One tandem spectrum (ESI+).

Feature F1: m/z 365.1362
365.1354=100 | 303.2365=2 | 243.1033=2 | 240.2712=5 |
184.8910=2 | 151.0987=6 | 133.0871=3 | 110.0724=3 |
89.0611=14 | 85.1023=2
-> Tentative composition C20H22NaO5+. This scan alone may not settle the call. Retention time: 455 s.

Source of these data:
Listed for the study as a whole: Homo sapiens, environmental samples
MS platform: Orbitrap (Q-Exactive)
Study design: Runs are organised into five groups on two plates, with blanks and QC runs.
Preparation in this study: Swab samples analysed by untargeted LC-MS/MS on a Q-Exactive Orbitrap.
This injection: material: swab
